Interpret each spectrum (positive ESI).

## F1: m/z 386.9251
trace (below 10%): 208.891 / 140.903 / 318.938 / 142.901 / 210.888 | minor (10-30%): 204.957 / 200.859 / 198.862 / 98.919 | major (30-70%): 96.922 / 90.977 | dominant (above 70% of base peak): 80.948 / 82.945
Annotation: Likely inorganic or metal-containing ion. Observed at 35 s.

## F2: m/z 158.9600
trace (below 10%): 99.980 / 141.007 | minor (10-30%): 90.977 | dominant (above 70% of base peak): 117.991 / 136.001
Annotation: Likely inorganic or metal-containing ion. This scan alone may not settle the call. Observed at 36 s.

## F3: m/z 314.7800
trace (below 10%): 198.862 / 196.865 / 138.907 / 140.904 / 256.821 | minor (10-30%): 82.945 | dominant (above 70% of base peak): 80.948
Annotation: Likely inorganic or metal-containing ion. Observed at 38 s.

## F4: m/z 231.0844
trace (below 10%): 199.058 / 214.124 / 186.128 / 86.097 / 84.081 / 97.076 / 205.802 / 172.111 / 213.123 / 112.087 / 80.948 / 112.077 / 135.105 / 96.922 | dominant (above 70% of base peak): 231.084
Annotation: Precursor loses CH4O to 199.058. Small ions: 112.087 C5H10N3+, 97.076 C5H9N2+, 84.081 C5H10N+. Observed at 39 s.

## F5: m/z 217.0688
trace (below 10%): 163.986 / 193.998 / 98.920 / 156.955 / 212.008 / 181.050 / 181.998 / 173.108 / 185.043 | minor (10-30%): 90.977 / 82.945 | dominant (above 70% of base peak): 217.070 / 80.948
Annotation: Likely inorganic or metal-containing ion. Observed at 40 s.

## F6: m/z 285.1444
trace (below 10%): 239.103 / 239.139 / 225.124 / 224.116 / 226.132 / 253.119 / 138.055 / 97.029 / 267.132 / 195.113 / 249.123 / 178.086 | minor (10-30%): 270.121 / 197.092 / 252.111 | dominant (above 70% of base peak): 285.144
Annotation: [M+H]+ of C13H20N2O5, probably Palythene, CC=CNC1=C(OC)C(=NCC(=O)O)CC(O)(CO)C1. Class: Carboxylic acids and derivatives. Observed at 53 s.
Possible structures for C13H20N2O5 [M+H]+ (probability): Palythene, CC=CNC1=C(OC)C(=NCC(=O)O)CC(O)(CO)C1, p=76%; not listed, p=24%
Peak assignments: 97.029 = C5H5O2+ (C8H16N2O3 lost); 138.055 = C7H8NO2+ (C6H13NO3 lost); 195.113 = C10H15N2O2+ (C3H6O3 lost); 197.092 = C9H13N2O3+ (C4H8O2 lost); 224.116 = C11H16N2O3+•; 225.124 = C11H17N2O3+ (piece *N=C1CC(O)(CO)CC(NC=CC)=C1OC); 226.132 = C11H18N2O3+•; 239.103 = C11H15N2O4+ (C2H6O lost); 239.139 = C12H19N2O3+ (CH2O2 lost); 249.123 = C13H17N2O3+ (2 H2O lost); 252.111 = C12H16N2O4+•; 253.119 = C12H17N2O4+ (CH4O lost); 270.121 = C12H18N2O5+•; 285.144 = C13H21N2O5+ (precursor)

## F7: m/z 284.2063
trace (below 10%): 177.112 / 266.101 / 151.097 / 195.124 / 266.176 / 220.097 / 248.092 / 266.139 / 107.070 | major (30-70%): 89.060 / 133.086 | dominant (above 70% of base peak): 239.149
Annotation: Tentatively 3,6,9,12,15-Pentaoxaheptadecan-1-ol, CCOCCOCCOCCOCCOCCO (C12H26O6, [M+NH4]+). Class: Organooxygen compounds. Observed at 146 s.
Possible structures for C12H26O6 [M+NH4]+ (probability): 3,6,9,12,15-Pentaoxaheptadecan-1-ol, CCOCCOCCOCCOCCOCCO, p=54%; not listed, p=46%
Peak assignments: 89.060 = C4H9O2+ (C8H21NO4 lost); 133.086 = C6H13O3+ (C6H17NO3 lost); 151.097 = C6H15O4+ (C6H15NO2 lost); 239.149 = C10H23O6+ (C2H7N lost)

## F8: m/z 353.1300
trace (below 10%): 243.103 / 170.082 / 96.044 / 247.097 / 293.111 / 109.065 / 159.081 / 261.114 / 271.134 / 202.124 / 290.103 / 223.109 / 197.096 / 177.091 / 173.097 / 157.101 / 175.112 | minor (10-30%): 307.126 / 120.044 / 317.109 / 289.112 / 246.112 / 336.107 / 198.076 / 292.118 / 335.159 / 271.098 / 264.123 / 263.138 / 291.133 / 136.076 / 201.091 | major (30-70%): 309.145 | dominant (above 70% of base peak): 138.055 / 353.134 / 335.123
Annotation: Likely calcium adduct ion: CaC16H26N2O2Cl+. This scan alone may not settle the call. Observed at 159 s.

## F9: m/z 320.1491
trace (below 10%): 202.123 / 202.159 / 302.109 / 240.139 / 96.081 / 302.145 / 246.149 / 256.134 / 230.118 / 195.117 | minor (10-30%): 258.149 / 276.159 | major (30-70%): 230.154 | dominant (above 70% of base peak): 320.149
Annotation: Likely formula C17H21NO5 ([M+H]+, ion C17H22NO5+). Observed at 169 s.
Peak assignments: 96.081 = C6H10N+; 202.123 = C13H16NO+ (C4H6O4 lost); 202.159 = C14H20N+ (C3H2O5 lost); 230.154 = C15H20NO+ (C2H2O4 lost); 240.139 = C16H18NO+ (CH4O4 lost); 246.149 = C15H20NO2+ (C2H2O3 lost); 258.149 = C16H20NO2+ (CH2O3 lost); 276.159 = C16H22NO3+ (CO2 lost); 320.149 = C17H22NO5+ (precursor)

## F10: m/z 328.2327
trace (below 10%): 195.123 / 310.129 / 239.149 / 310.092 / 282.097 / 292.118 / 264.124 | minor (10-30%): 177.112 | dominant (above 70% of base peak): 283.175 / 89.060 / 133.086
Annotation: Tentatively CCOCCOCCOCCOCCOCCOCCO (C14H30O7, [M+NH4]+). Class: Organooxygen compounds. Observed at 171 s.
Possible structures for C14H30O7 [M+NH4]+ (probability): CCOCCOCCOCCOCCOCCOCCO, p=63%; not listed, p=37%
Peak assignments: 89.060 = C4H9O2+; 133.086 = C6H13O3+ (C8H21NO4 lost); 177.112 = C8H17O4+ (C6H17NO3 lost); 195.123 = C8H19O5+ (C6H15NO2 lost); 239.149 = C10H23O6+ (C4H11NO lost); 283.175 = C12H27O7+ (C2H7N lost)

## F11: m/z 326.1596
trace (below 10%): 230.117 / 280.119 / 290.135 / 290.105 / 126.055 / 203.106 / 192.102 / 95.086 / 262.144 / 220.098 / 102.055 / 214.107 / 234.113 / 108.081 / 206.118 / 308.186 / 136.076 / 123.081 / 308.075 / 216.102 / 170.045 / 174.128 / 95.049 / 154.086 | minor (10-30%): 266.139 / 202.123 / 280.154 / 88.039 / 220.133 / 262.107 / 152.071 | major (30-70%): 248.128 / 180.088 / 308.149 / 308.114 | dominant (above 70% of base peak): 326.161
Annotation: Likely formula C16H23NO6 ([M+H]+, ion C16H24NO6+). Class: Carboxylic acids and derivatives. Observed at 175 s.
Peak assignments: 88.039 = C3H6NO2+; 95.049 = C6H7O+; 95.086 = C7H11+; 102.055 = C4H8NO2+; 108.081 = C7H10N+; 123.081 = C8H11O+; 126.055 = C6H8NO2+; 136.076 = C8H10NO+ (C8H14O5 lost); 152.071 = C8H10NO2+ (C8H14O4 lost); 154.086 = C8H12NO2+ (C8H12O4 lost); 170.045 = C7H8NO4+ (C9H16O2 lost); 174.128 = C12H16N+ (C4H8O6 lost); 192.102 = C11H14NO2+ (C5H10O4 lost); 202.123 = C13H16NO+ (C3H8O5 lost); 206.118 = C12H16NO2+ (C4H8O4 lost); 214.107 = C10H16NO4+ (C6H8O2 lost); 216.102 = C13H14NO2+ (C3H10O4 lost); 220.098 = C12H14NO3+ (C4H10O3 lost); 220.133 = C13H18NO2+ (C3H6O4 lost); 230.117 = C14H16NO2+ (C2H8O4 lost); 234.113 = C13H16NO3+ (C3H8O3 lost); 248.128 = C14H18NO3+ (C2H6O3 lost); 262.107 = C14H16NO4+ (C2H8O2 lost); 262.144 = C15H20NO3+ (CH2O2 + H2O lost); 266.139 = C14H20NO4+ (C2H4O2 lost); 280.119 = C14H18NO5+ (C2H6O lost); 280.154 = C15H22NO4+ (CH2O2 lost); 308.149 = C16H22NO5+ (H2O lost); 326.161 = C16H24NO6+ (precursor)

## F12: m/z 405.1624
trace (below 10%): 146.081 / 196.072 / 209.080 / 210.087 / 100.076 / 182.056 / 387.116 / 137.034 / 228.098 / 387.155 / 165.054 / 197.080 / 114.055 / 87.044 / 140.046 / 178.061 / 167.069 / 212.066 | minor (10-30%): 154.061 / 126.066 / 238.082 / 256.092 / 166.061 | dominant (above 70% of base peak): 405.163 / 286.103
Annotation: Small ions: 154.061 C6H8N3O2+, 146.081 C6H12NO3+, 126.066 C5H8N3O+, 100.076 C5H10NO+. Ranked ion formulas (unconfirmed): C15H25N4O9+ (93% of fragment height); C16H21N8O5+ (93% of fragment height). Observed at 180 s.

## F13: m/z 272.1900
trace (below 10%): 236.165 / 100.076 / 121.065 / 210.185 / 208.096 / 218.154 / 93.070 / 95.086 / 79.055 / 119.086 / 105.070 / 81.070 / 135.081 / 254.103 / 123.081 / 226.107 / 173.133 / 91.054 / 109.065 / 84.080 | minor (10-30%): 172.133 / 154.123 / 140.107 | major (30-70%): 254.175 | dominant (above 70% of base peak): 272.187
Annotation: Not annotated. Observed at 182 s.

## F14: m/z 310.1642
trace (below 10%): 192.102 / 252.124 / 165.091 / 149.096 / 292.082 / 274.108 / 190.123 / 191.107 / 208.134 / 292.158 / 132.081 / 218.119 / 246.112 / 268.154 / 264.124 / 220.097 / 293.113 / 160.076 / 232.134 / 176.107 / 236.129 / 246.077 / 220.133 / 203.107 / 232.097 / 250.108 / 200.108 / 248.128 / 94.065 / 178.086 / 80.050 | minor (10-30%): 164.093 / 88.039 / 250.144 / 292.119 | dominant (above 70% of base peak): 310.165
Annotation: Ion formula probably C16H24NO5+. This scan alone may not settle the call. Observed at 183 s.
Peak assignments: 80.050 = C5H6N+; 88.039 = C3H6NO2+; 94.065 = C6H8N+; 132.081 = C9H10N+ (C7H14O5 lost); 149.096 = C10H13O+ (C6H11NO4 lost); 160.076 = C10H10NO+ (C6H14O4 lost); 165.091 = C10H13O2+ (C6H11NO3 lost); 176.107 = C11H14NO+ (C5H10O4 lost); 178.086 = C10H12NO2+ (C6H12O3 lost); 190.123 = C12H16NO+ (C4H8O4 lost); 191.107 = C12H15O2+ (C4H9NO3 lost); 192.102 = C11H14NO2+ (C5H10O3 lost); 200.108 = C13H14NO+ (C3H10O4 lost); 203.107 = C13H15O2+ (C3H9NO3 lost); 208.134 = C12H18NO2+ (C4H6O3 lost); 220.097 = C12H14NO3+ (C4H10O2 lost); 220.133 = C13H18NO2+ (C3H6O3 lost); 232.097 = C13H14NO3+ (C3H10O2 lost); 232.134 = C14H18NO2+ (C2H6O3 lost); 236.129 = C13H18NO3+ (C3H6O2 lost); 246.112 = C14H16NO3+ (C2H8O2 lost); 248.128 = C14H18NO3+ (C2H6O2 lost); 250.108 = C13H16NO4+ (C3H8O lost); 250.144 = C14H20NO3+ (C2H4O2 lost); 252.124 = C13H18NO4+ (C3H6O lost); 264.124 = C14H18NO4+ (C2H6O lost); 268.154 = C14H22NO4+ (C2H2O lost); 310.165 = C16H24NO5+ (precursor)

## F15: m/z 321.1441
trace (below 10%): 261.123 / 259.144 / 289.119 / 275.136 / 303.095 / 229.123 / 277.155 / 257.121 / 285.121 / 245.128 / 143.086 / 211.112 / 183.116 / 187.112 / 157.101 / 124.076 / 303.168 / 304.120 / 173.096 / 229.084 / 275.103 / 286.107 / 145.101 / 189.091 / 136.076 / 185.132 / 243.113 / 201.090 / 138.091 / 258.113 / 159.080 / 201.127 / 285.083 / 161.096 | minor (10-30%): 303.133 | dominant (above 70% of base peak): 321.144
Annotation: Ion formula C16H21N2O5+; adduct and structure open. This scan alone may not settle the call. Observed at 183 s.
Peak assignments: 124.076 = C7H10NO+ (C9H11NO4 lost); 136.076 = C8H10NO+ (C8H11NO4 lost); 138.091 = C8H12NO+ (C8H9NO4 lost); 143.086 = C11H11+ (C5H10N2O5 lost); 157.101 = C12H13+ (C4H8N2O5 lost); 159.080 = C11H11O+ (C5H10N2O4 lost); 161.096 = C11H13O+ (C5H8N2O4 lost); 173.096 = C12H13O+ (C4H8N2O4 lost); 183.116 = C14H15+ (C2H6N2O5 lost); 185.132 = C14H17+ (C2H4N2O5 lost); 187.112 = C13H15O+ (C3H6N2O4 lost); 189.091 = C12H13O2+ (C4H8N2O3 lost); 201.090 = C13H13O2+ (C3H8N2O3 lost); 201.127 = C14H17O+ (C2H4N2O4 lost); 211.112 = C15H15O+ (CH6N2O4 lost); 229.123 = C15H17O2+ (CH4N2O3 lost); 243.113 = C14H15N2O2+ (C2H6O3 lost); 245.128 = C14H17N2O2+ (C2H4O3 lost); 258.113 = C15H16NO3+ (CH5NO2 lost); 259.144 = C15H19N2O2+ (CH2O3 lost); 261.123 = C14H17N2O3+ (C2H4O2 lost); 275.103 = C14H15N2O4+ (C2H6O lost); 277.155 = C15H21N2O3+ (CO2 lost); 286.107 = C16H16NO4+ (H2O + NH3 lost); 289.119 = C15H17N2O4+ (CH4O lost); 303.133 = C16H19N2O4+ (H2O lost); 321.144 = C16H21N2O5+ (precursor)

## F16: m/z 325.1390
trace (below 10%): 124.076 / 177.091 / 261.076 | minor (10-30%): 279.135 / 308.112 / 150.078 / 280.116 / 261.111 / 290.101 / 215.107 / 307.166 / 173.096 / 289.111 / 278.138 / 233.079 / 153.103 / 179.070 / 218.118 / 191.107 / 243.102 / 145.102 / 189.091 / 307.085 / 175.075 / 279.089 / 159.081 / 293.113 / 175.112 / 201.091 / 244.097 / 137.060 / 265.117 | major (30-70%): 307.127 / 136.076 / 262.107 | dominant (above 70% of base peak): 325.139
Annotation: Ion formula C15H21N2O6+; adduct and structure open. Observed at 184 s.
Peak assignments: 124.076 = C7H10NO+; 136.076 = C8H10NO+ (C7H11NO5 lost); 137.060 = C8H9O2+ (C7H12N2O4 lost); 153.103 = C8H13N2O+ (C7H8O5 lost); 159.081 = C11H11O+ (C4H10N2O5 lost); 173.096 = C12H13O+ (C3H8N2O5 lost); 175.075 = C11H11O2+ (C4H10N2O4 lost); 175.112 = C12H15O+ (C3H6N2O5 lost); 177.091 = C11H13O2+ (C4H8N2O4 lost); 179.070 = C10H11O3+ (C5H10N2O3 lost); 189.091 = C12H13O2+ (C3H8N2O4 lost); 191.107 = C12H15O2+ (C3H6N2O4 lost); 201.091 = C13H13O2+ (C2H8N2O4 lost); 215.107 = C14H15O2+ (CH6N2O4 lost); 218.118 = C13H16NO2+ (C2H5NO4 lost); 244.097 = C14H14NO3+ (CH7NO3 lost); 261.076 = C14H13O5+ (CH8N2O lost); 262.107 = C14H16NO4+ (CH5NO2 lost); 279.135 = C14H19N2O4+ (CH2O2 lost); 290.101 = C15H16NO5+ (H2O + NH3 lost); 293.113 = C14H17N2O5+ (CH4O lost); 308.112 = C15H18NO6+ (NH3 lost); 325.139 = C15H21N2O6+ (precursor)

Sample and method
Source given for the study: environmental samples
Instrument: Q Exactive
Latitude and longitude as deposited: 34.85 N, 121.56 W
Material: seawater dissolved organic matter
Extract: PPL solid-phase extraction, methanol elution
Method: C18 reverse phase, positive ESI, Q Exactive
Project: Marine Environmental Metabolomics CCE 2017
